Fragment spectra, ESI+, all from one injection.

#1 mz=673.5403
picco 109.101 int. 8 <C8H13+>; picco 147.117 int. 13 <C11H15+>; picco 149.133 int. 14 <C11H17+>; picco 161.133 int. 14 <C12H17+>; picco 263.235 int. 16; picco 299.259 int. 24 <C18H35O3+>; picco 355.264 int. 31 <C24H35O2+>; picco 357.278 int. 100 <C24H37O2+>; picco 358.283 int. 23; picco 373.273 int. 8 <C24H37O3+>
What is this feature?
Likely CCCCCCCCC=CCCCCCCCC(=O)OC1CCC2(C)C(C1)CC(O)C1C2CC(O)C2(C)C(C(C)CCC(=O)O)CCC12 or a close isomer (C42H72O6, [M+H]+). Likely class: Steroids and steroid derivatives. (p = 0.73). Retention time: 7.3 min.

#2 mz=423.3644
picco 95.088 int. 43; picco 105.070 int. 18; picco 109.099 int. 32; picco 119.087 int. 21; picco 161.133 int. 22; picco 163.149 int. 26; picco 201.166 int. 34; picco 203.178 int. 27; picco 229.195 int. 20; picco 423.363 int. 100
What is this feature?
Best ion formula, uncertain: C30H47O+. A better scan would help confirm this. Retention time: 7.1 min.

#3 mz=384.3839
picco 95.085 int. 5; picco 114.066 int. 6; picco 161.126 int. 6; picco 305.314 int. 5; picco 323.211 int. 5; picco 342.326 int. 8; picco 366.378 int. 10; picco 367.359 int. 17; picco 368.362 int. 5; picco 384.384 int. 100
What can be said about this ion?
The ion is C24H50NO2+. Retention time: 7.5 min.

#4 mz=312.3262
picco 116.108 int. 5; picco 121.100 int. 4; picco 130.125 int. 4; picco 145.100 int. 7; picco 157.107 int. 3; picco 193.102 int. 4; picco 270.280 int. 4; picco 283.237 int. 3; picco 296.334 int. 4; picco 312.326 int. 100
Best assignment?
Best ion formula, uncertain: C20H42NO+. A better scan would help confirm this. Retention time: 7.3 min.

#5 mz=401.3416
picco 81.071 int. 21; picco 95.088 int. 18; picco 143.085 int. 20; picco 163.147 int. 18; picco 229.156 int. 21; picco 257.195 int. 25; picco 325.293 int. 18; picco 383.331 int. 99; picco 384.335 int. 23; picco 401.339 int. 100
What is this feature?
Losses from the precursor: H2O to 383.331. Formula candidates: C27H45O2+ 0.84. Under C27H45O2+: main product ions: 383.331 C27H43O+, 143.085 C11H11+, 81.071 C6H9+. Retention time: 7.4 min.

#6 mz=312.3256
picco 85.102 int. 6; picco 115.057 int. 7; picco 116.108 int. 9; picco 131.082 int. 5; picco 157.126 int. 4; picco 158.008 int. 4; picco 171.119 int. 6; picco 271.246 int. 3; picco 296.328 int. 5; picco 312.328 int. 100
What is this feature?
Best ion formula, uncertain: C20H42NO+. A better scan would help confirm this. Retention time: 7.4 min.

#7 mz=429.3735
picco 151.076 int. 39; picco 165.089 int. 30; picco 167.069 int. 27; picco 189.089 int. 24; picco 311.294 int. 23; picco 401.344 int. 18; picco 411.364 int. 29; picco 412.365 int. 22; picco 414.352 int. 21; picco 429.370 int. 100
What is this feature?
Losses from the precursor: H2O to 411.364, C2H4 to 401.344. Fragments with one fitting formula: 151.076 C9H11O2+. Retention time: 7.5 min.

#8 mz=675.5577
picco 135.117 int. 4 <C10H15+>; picco 147.116 int. 5 <C11H15+>; picco 149.133 int. 4 <C11H17+>; picco 161.132 int. 4; picco 265.255 int. 7; picco 283.263 int. 26 <C18H35O2+>; picco 284.268 int. 4; picco 339.268 int. 10 <C24H35O+>; picco 357.280 int. 100 <C24H37O2+>; picco 358.283 int. 23
What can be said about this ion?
Likely formula C42H74O6 ([M+H]+, ion C42H75O6+). Likely class: Steroids and steroid derivatives. (p = 0.89). Retention time: 7.6 min.
Possible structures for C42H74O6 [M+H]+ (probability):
  CCCCCCC(O)CCCCCCCCCCC(=O)OC1CCC2(C)C(CCC3C2CC(O)C2(C)C(C(C)CCC(=O)O)CCC32)C1 (in silico), p=0.08
  CCCCCCC(O)CCCCCCCCCCC(=O)OC1CCC2(C)C(C1)CC(O)C1C2CCC2(C)C(C(C)CCC(=O)O)CCC12 (in silico), p=0.06
  other, p=0.86

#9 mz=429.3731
picco 81.071 int. 6; picco 121.065 int. 7 <C8H9O+>; picco 135.080 int. 8 <C9H11O+>; picco 151.075 int. 9 <C9H11O2+>; picco 152.082 int. 9; picco 164.083 int. 25 <C10H12O2+•>; picco 189.090 int. 12 <C12H13O2+>; picco 191.107 int. 76 <C12H15O2+>; picco 414.350 int. 9 <C28H46O2+•>; picco 429.373 int. 100 <C29H49O2+ (precursor)>
What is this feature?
Best ion formula, uncertain: C29H49O2+. A better scan would help confirm this. (p = 0.79). Retention time: 7.6 min.

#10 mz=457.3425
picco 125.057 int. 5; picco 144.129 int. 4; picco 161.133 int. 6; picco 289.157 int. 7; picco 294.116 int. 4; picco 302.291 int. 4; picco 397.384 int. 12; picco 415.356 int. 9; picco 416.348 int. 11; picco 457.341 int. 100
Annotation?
Best ion formula, uncertain: C28H45N2O3+. Retention time: 7.6 min.

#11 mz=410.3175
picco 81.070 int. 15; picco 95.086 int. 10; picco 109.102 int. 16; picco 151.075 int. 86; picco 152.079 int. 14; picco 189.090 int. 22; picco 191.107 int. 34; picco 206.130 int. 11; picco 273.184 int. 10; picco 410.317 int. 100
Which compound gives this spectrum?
Fragments with one fitting formula: 95.086 C7H11+, 81.070 C6H9+. Retention time: 7.7 min.

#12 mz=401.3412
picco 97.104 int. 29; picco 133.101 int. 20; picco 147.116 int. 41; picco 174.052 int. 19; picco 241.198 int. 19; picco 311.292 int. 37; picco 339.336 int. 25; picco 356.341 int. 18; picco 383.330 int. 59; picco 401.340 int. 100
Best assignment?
The ion is C27H45O2+. Retention time: 7.4 min.

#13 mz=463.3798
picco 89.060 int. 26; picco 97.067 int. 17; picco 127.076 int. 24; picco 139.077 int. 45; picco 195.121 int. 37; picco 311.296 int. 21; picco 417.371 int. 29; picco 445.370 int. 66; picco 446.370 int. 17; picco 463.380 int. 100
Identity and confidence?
The ion is C29H51O4+. A better scan would help confirm this. Retention time: 7.1 min.

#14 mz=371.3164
picco 83.049 int. 7 <C5H7O+>; picco 101.060 int. 40 <C5H9O2+>; picco 102.062 int. 5; picco 111.044 int. 21 <C6H7O2+>; picco 129.054 int. 100 <C6H9O3+>; picco 130.056 int. 5; picco 147.065 int. 82 <C6H11O4+>; picco 241.173 int. 4; picco 324.340 int. 3; picco 369.391 int. 3
Which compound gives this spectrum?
[M+H]+ of C22H42O4, probably Di(2-ethylhexyl) adipate, CCCCC(CC)COC(=O)CCCCC(=O)OCC(CC)CCCC. Likely class: Fatty Acyls. (p = 0.84). Retention time: 7.2 min.
Possible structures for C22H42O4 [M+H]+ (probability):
  Di(2-ethylhexyl) adipate, CCCCC(CC)COC(=O)CCCCC(=O)OCC(CC)CCCC, p=0.84
  other, p=0.16

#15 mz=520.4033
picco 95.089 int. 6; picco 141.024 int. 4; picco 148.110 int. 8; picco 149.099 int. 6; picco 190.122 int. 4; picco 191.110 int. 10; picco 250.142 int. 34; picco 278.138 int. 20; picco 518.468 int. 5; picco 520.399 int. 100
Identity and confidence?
No confident match or formula. Retention time: 7.4 min.

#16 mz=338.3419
picco 81.070 int. 6 <C6H9+>; picco 83.086 int. 9 <C6H11+>; picco 95.086 int. 6 <C7H11+>; picco 97.102 int. 8 <C7H13+>; picco 111.118 int. 6 <C8H15+>; picco 114.092 int. 6 <C6H12NO+>; picco 142.124 int. 5; picco 303.304 int. 11 <C22H39+ (H2O + NH3 lost)>; picco 321.315 int. 21 <C22H41O+ (NH3 lost)>; picco 338.342 int. 100 <C22H44NO+ (precursor)>
What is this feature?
A weak lead: FA 22:1 amide, C22H43NO, [M+H]+. (p = 0.50). Retention time: 7.3 min.

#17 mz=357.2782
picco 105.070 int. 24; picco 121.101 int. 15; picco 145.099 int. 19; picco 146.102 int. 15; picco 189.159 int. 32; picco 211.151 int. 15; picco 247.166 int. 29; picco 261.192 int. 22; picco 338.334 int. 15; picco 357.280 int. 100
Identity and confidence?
Best ion formula, uncertain: C24H37O2+. May be an in-source fragment. Much of the strong signal is not assigned to this ion. Retention time: 7.6 min.

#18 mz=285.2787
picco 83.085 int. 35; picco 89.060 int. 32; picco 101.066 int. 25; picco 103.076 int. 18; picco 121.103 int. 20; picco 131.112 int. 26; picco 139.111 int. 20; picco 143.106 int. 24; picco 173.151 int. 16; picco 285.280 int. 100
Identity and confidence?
The ion is C18H37O2+. Retention time: 7.2 min.

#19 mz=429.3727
picco 81.071 int. 4; picco 135.080 int. 4 <C9H11O+>; picco 147.117 int. 3 <C11H15+>; picco 151.074 int. 4; picco 152.084 int. 4; picco 164.083 int. 20 <C10H12O2+•>; picco 189.092 int. 9 <C12H13O2+>; picco 191.107 int. 51 <C12H15O2+>; picco 414.344 int. 5; picco 429.373 int. 100 <C29H49O2+ (precursor)>
Annotation?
Best ion formula, uncertain: C29H49O2+. A better scan would help confirm this. (p = 0.79). Retention time: 7.6 min.

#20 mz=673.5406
picco 147.118 int. 7; picco 161.133 int. 8 <C12H17+>; picco 215.182 int. 6; picco 247.170 int. 6 <C16H23O2+>; picco 263.237 int. 9 <C18H31O+>; picco 281.247 int. 8 <C18H33O2+>; picco 339.268 int. 11 <C24H35O+>; picco 355.262 int. 7; picco 357.278 int. 100 <C24H37O2+>; picco 358.283 int. 23
What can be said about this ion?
Likely CCCCCCCCC=CCCCCCCCC(=O)OC1CCC2(C)C(C1)CC(O)C1C2CC(O)C2(C)C(C(C)CCC(=O)O)CCC12 or a close isomer (C42H72O6, [M+H]+). Likely class: Steroids and steroid derivatives. (p = 0.76). Retention time: 7.3 min.

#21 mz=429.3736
picco 81.070 int. 8 <C6H9+>; picco 151.075 int. 9 <C9H11O2+>; picco 152.084 int. 6; picco 157.101 int. 7 <C12H13+>; picco 164.083 int. 30 <C10H12O2+•>; picco 173.094 int. 6; picco 189.090 int. 15; picco 191.107 int. 89 <C12H15O2+>; picco 414.353 int. 8; picco 429.373 int. 100 <C29H49O2+ (precursor)>
Annotation?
Best ion formula, uncertain: C29H49O2+. A better scan would help confirm this. (p = 0.78). Retention time: 7.5 min.

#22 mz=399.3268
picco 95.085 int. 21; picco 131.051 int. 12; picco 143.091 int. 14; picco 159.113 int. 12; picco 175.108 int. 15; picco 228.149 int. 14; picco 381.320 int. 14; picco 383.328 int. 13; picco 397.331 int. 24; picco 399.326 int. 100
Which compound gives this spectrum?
Fragments with one fitting formula: 95.085 C7H11+. Retention time: 7.4 min.

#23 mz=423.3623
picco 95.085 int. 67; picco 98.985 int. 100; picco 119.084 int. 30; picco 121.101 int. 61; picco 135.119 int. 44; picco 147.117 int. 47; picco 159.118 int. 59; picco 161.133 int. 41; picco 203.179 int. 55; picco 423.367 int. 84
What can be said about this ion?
Fragments with one fitting formula: 161.133 C12H17+, 147.117 C11H15+, 121.101 C9H13+, 95.085 C7H11+. Retention time: 7.5 min.

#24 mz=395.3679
picco 81.071 int. 15 <C6H9+>; picco 83.087 int. 13 <C6H11+>; picco 109.101 int. 10 <C8H13+>; picco 119.086 int. 10 <C9H11+>; picco 133.102 int. 18 <C10H13+>; picco 145.101 int. 22 <C11H13+>; picco 159.117 int. 17 <C12H15+>; picco 173.131 int. 11; picco 255.211 int. 10 <C19H27+>; picco 395.367 int. 100 <C29H47+ (precursor)>
What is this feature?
Best ion formula, uncertain: C29H47+. Likely class: Steroids and steroid derivatives. (p = 0.88). Retention time: 7.4 min.
Possible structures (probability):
  Ikshusterol, CCC(CCC(C)C1CCC2C3C(O)C=C4CC(O)CCC4(C)C3CCC12C)C(C)C as [M+H-2H2O]+, p=0.19
  Stigmast-4-ene-3,6-diol, CCC(CCC(C)C1CCC2C3CC(O)C4=CC(O)CCC4(C)C3CCC12C)C(C)C as [M+H-2H2O]+, p=0.04
  CCC(CCC(C)C1CCC2C3C=CC4=CC=CCC4(C)C3CCC12C)C(C)C as [M+H]+, p=0.04
  other, p=0.73

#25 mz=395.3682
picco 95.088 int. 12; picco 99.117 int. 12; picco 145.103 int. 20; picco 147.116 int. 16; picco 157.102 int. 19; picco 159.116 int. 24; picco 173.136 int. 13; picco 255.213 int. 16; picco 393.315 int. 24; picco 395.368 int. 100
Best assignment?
Best ion formula, uncertain: C29H47+. A better scan would help confirm this. Retention time: 7.4 min.

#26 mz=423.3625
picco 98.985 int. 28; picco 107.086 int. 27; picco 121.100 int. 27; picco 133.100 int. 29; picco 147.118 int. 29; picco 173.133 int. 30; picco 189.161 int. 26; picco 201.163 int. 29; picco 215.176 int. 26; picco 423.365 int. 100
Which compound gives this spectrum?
The ion is C30H47O+. Retention time: 7.5 min.

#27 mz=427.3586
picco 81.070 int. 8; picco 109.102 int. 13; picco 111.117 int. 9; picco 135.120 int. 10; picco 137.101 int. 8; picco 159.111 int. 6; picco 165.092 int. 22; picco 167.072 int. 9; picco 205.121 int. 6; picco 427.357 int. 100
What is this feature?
Best ion formula, uncertain: C29H47O2+. A better scan would help confirm this. Retention time: 7.7 min.

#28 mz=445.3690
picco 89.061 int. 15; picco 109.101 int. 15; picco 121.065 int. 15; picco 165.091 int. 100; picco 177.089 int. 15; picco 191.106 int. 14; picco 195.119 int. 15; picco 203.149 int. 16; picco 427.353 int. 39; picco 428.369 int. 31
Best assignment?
Best ion formula, uncertain: C29H49O3+. A better scan would help confirm this. Retention time: 7.1 min.

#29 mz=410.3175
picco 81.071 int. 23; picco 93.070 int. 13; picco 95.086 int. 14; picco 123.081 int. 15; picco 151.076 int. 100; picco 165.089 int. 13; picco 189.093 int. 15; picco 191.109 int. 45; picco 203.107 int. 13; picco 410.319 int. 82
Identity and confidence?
Fragments with one fitting formula: 123.081 C8H11O+, 95.086 C7H11+, 93.070 C7H9+, 81.071 C6H9+. Retention time: 7.6 min.

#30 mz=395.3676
picco 81.071 int. 47 <C6H9+>; picco 95.085 int. 28 <C7H11+>; picco 105.069 int. 14 <C8H9+>; picco 107.086 int. 14 <C8H11+>; picco 131.086 int. 15 <C10H11+>; picco 145.103 int. 38; picco 147.118 int. 30 <C11H15+>; picco 159.117 int. 25 <C12H15+>; picco 338.345 int. 12; picco 395.367 int. 100 <C29H47+ (precursor)>
What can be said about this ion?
Likely formula C29H50O2 ([M+H-2H2O]+, ion C29H47+). A better scan would help confirm this. (p = 0.83). Retention time: 7.3 min.
Possible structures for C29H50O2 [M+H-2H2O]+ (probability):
  Ikshusterol, CCC(CCC(C)C1CCC2C3C(O)C=C4CC(O)CCC4(C)C3CCC12C)C(C)C, p=0.11
  other, p=0.89

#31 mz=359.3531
picco 85.100 int. 12; picco 89.060 int. 74; picco 107.070 int. 100 <C4H11O3+>; picco 108.072 int. 22; picco 113.133 int. 12 <C8H17+>; picco 121.101 int. 12 <C9H13+>; picco 152.061 int. 11; picco 259.113 int. 11; picco 357.271 int. 28; picco 357.310 int. 33
Which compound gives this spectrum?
Likely formula C22H46O3 ([M+H]+, ion C22H47O3+). A better scan would help confirm this. (p = 0.80). Retention time: 7.5 min.
Possible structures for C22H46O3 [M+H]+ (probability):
  2-(2-octadecoxyethoxy)ethanol, CCCCCCCCCCCCCCCCCCOCCOCCO, p=0.35
  2-[2-(16-methylheptadecoxy)ethoxy]ethanol, CC(C)CCCCCCCCCCCCCCCOCCOCCO, p=0.04
  other, p=0.61

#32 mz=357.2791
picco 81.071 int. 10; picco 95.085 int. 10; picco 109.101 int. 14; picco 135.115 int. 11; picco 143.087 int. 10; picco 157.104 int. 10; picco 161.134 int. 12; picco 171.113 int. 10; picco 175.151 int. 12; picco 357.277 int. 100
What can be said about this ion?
Fragments with one fitting formula: 109.101 C8H13+, 95.085 C7H11+. Retention time: 7.6 min.

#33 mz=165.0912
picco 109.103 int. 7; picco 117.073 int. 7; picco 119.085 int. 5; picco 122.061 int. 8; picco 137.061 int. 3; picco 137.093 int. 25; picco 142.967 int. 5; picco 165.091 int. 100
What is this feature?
The ion is C10H13O2+. A better scan would help confirm this. Retention time: 6.9 min.

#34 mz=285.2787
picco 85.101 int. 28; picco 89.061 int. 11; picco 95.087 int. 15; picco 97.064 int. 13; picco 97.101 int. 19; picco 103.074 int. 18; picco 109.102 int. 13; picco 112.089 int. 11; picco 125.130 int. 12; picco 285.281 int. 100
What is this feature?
Fragments with one fitting formula: 97.101 C7H13+, 85.101 C6H13+. Retention time: 7.2 min.

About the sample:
Species: Homo sapiens
MS platform: maXis
Study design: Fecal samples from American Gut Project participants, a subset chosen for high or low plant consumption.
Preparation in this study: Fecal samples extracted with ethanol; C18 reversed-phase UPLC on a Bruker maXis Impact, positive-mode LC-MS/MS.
Material: feces
Method: C18 RP-UPLC, Bruker maXis Impact, positive mode
Extract: ethanol
Data set: AGP high/low plant consumption subset
